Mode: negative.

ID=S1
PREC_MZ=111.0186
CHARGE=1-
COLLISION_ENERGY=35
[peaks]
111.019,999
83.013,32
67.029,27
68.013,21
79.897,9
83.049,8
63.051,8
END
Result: Neutral losses: HNCO to 68.013, CO2 to 67.029. Formula: undetermined. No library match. Retention 4.6 min.

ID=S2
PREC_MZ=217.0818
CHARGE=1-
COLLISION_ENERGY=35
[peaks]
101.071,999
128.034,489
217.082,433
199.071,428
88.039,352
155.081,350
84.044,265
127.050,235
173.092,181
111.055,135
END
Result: Neutral losses: CO2 to 173.092, C5H7NO3 to 88.039. Formula: undetermined. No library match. Retention 4.8 min.

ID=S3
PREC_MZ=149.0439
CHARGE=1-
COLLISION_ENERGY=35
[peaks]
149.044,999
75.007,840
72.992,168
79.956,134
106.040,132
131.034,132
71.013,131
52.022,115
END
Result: Formula: undetermined. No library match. The spectrum may be mixed. Retention 4.6 min.

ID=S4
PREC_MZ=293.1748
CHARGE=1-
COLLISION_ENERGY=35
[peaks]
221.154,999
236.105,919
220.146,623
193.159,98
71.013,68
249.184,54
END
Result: Likely CC(C)(C)C1=CC(O)(CCC(=O)O)C=C(C(C)(C)C)C1=O or a close isomer (C17H26O4, [M-H]-). Likely class: Prenol lipids. Confidence 0.81. Retention 4.4 min.
Possible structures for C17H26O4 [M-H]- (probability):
  CC(C)(C)C1=CC(O)(CCC(=O)O)C=C(C(C)(C)C)C1=O 0.44
  none of these 0.56
Fragment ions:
  236.105: C13H16O4-•
  221.154: C14H21O2- loss of C3H4O2
  220.146: C14H20O2-•
  193.159: C13H21O-

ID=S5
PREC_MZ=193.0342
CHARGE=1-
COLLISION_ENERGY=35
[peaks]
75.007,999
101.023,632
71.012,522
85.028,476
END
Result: Composition C6H9O7-; not identified further. Some main peaks are unassigned, so the spectrum may be mixed. The spectrum may be mixed. Retention 5.0 min.

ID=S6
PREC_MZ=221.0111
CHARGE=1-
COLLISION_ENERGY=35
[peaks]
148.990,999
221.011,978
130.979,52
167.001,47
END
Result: Reads as metal adduct ion. Confidence 0.58. Retention 4.1 min.

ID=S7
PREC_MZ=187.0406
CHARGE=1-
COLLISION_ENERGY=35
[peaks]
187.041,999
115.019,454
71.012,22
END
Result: Tentative formulas, best first: C11H7O3- (score 0.19, explains 67%). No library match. Retention 4.3 min.

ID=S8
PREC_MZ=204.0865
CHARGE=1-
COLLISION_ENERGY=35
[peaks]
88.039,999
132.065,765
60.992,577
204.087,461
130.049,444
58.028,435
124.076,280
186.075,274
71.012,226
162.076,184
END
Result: Tentative composition C8H14NO5-. This spectrum alone may not be enough to confirm it. Retention 4.4 min.

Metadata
Organism: Mus musculus
Instrument: Thermo Q Exactive Orbitrap
Method: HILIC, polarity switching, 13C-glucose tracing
Genotype: wild type
Material: placenta
Run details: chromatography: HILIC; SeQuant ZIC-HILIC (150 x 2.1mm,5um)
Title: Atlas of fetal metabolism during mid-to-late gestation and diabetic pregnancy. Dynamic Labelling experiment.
